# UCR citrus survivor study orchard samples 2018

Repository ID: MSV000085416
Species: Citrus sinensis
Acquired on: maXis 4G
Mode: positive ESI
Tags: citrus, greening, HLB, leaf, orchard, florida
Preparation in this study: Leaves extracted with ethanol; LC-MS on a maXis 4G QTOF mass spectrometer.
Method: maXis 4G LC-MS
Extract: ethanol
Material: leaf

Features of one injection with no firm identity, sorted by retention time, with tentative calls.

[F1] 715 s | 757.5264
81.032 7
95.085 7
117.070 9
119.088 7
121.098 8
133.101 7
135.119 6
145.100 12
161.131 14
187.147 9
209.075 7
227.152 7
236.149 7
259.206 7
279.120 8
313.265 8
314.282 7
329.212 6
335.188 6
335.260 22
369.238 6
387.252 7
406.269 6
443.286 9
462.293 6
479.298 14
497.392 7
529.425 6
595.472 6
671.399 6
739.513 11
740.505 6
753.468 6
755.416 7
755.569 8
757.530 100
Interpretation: Neutral losses: H2O to 739.513, C6H10O5 to 595.472. Fragments with one fitting formula: 161.131 C12H17+, 145.100 C11H13+, 133.101 C10H13+, 117.070 C9H9+, 95.085 C7H11+. No formula scored well. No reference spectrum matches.

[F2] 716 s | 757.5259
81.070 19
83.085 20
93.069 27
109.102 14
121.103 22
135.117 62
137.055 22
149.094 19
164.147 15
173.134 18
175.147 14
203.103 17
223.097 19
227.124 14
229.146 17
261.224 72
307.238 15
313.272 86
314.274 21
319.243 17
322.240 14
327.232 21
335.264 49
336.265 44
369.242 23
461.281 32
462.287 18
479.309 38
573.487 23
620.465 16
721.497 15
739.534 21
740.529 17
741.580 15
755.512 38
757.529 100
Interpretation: Fragments with one fitting formula: 135.117 C10H15+, 109.102 C8H13+, 83.085 C6H11+, 81.070 C6H9+. No formula scored well. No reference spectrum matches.

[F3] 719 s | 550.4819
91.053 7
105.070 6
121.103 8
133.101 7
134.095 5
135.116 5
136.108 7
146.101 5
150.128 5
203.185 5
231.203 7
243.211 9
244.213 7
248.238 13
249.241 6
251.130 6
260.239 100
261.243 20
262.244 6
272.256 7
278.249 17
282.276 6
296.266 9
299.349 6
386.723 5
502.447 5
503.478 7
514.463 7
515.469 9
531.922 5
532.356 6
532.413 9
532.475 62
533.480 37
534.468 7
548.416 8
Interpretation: Ion formula C34H64NO4+; adduct and structure open. A better scan would help confirm this.

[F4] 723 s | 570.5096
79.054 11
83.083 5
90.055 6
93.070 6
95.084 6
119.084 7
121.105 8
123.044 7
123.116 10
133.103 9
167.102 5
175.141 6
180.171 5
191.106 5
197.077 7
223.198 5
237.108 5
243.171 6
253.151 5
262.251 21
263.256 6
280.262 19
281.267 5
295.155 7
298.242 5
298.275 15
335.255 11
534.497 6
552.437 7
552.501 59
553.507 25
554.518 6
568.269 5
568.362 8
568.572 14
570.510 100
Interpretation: Best ion formula, uncertain: C34H68NO5+.

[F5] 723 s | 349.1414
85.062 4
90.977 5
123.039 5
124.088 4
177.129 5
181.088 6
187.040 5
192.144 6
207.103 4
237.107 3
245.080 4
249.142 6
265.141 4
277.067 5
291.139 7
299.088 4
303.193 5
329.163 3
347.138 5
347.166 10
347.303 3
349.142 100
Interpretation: Ion formula C20H22NaO4+; adduct and structure open. This ion alone may not settle the call.

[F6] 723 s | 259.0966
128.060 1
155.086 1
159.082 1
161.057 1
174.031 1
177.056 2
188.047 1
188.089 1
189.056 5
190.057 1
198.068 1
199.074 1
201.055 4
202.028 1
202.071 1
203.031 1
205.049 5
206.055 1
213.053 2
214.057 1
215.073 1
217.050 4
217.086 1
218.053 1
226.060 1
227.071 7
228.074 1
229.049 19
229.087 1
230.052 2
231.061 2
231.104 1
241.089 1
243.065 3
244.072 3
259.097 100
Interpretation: Ion formula C15H15O4+; adduct and structure open. A better scan would help confirm this.
Peaks:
  155.086 C12H11+ loss of C3H4O4
  201.055 C12H9O3+ loss of C3H6O
  205.049 C11H9O4+ loss of C4H6
  213.053 C13H9O3+ loss of C2H6O
  217.086 C13H13O3+ loss of C2H2O
  229.049 C13H9O4+ loss of C2H6
  243.065 C14H11O4+ loss of CH4
  244.072 C14H12O4+•
  259.097 C15H15O4+ precursor

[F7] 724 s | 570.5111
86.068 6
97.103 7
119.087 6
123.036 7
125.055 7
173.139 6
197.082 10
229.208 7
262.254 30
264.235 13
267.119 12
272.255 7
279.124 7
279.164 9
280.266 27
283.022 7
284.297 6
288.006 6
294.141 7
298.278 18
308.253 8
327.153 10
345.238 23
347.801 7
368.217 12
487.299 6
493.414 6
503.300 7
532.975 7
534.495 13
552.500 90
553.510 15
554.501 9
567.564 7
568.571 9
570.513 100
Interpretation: Neutral losses: H2O to 552.500. Fragments with one fitting formula: 173.139 C7H17N4O+. No formula scored well. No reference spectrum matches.

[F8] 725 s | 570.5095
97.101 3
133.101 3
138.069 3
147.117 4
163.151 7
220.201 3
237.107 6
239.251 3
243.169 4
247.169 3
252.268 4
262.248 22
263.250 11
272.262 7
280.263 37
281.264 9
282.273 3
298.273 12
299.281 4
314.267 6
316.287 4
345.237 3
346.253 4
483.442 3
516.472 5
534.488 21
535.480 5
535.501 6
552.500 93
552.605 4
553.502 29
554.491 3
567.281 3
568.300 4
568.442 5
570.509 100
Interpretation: Probably Cer 34:1;O4, C34H67NO5, as [M+H]+. A better scan would help confirm this.
Peaks:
  147.117 C11H15+
  252.268 C17H34N+
  280.263 C18H34NO+
  298.273 C18H36NO2+
  534.488 C34H64NO3+ loss of 2 H2O
  552.500 C34H66NO4+ loss of H2O
  570.509 C34H68NO5+ precursor

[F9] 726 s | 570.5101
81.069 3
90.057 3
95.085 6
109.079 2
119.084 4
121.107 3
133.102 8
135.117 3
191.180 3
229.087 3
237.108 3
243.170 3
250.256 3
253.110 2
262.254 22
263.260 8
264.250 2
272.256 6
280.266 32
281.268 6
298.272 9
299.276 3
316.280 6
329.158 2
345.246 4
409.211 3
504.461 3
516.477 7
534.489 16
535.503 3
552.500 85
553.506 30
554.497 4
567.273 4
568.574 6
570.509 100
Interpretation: C34H68NO5+; most likely C34H67NO5 as [M+H]+. No structure assigned.
Peaks:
  95.085 C7H11+
  133.102 C10H13+
  298.272 C18H36NO2+
  516.477 C34H62NO2+ loss of 3 H2O
  534.489 C34H64NO3+ loss of 2 H2O
  552.500 C34H66NO4+ loss of H2O
  570.509 C34H68NO5+ precursor

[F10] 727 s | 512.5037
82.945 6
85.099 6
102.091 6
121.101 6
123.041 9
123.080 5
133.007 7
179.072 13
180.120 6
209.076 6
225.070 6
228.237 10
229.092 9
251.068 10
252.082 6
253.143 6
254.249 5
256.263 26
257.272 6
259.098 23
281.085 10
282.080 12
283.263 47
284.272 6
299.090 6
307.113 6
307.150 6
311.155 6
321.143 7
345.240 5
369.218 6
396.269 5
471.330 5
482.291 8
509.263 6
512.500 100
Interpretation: Best ion formula, uncertain: C32H66NO3+.

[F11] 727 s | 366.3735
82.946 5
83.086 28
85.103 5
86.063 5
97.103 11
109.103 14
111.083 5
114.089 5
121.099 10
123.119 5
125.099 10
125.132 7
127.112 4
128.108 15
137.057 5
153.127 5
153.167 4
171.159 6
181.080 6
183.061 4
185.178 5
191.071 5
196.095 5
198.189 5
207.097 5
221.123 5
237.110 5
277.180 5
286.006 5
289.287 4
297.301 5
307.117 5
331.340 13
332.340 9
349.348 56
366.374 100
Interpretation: Ion formula C24H48NO+; adduct and structure open.

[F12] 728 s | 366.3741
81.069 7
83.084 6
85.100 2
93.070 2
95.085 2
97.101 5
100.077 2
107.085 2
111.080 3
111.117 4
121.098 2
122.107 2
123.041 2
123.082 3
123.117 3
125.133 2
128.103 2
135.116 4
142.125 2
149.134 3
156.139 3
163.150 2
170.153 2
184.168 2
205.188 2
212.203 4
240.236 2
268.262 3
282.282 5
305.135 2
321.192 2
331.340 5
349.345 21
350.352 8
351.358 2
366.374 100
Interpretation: C24H48NO+; most likely C24H47NO as [M+H]+. No structure assigned. A better scan would help confirm this.
Peaks:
  81.069 C6H9+
  85.100 C6H13+
  93.070 C7H9+
  95.085 C7H11+
  97.101 C7H13+
  107.085 C8H11+
  111.080 C7H11O+
  111.117 C8H15+
  123.117 C9H15+
  125.133 C9H17+
  135.116 C10H15+
  156.139 C9H18NO+
  170.153 C10H20NO+ loss of C14H28
  268.262 C17H34NO+ loss of C7H14
  349.345 C24H45O+ loss of NH3
  366.374 C24H48NO+ precursor

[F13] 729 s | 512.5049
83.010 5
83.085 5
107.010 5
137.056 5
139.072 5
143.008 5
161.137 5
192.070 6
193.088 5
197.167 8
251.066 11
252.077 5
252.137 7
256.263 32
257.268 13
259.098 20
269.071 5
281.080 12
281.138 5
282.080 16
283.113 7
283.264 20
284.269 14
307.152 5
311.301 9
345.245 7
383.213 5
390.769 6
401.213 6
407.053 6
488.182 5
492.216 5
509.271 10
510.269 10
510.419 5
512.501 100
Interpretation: Best ion formula, uncertain: C32H66NO3+.

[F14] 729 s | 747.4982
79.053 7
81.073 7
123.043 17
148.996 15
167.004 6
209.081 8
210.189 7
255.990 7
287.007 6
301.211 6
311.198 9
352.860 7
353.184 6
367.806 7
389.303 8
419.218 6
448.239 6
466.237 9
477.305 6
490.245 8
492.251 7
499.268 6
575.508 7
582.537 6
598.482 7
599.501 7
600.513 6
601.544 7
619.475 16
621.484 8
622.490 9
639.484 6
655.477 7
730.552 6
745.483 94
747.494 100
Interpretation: Best ion formula, uncertain: C43H72O8P+. A better scan would help confirm this.

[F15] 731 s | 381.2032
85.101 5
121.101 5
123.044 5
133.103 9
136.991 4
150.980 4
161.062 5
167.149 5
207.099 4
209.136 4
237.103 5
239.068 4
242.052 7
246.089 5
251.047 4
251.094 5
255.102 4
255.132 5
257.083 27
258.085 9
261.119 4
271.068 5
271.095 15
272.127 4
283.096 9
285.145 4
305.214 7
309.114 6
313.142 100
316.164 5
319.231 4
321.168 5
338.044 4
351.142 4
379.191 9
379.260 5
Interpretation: Best ion formula, uncertain: C22H30NaO4+.

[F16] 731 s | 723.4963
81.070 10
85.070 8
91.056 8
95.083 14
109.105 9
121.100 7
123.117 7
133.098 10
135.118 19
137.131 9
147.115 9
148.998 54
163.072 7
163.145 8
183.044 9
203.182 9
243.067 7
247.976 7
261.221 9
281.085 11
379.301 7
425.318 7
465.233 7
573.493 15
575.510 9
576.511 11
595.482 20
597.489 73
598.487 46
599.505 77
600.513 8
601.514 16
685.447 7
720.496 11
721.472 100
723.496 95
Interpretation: Best ion formula, uncertain: C41H72O8P+. A better scan would help confirm this.
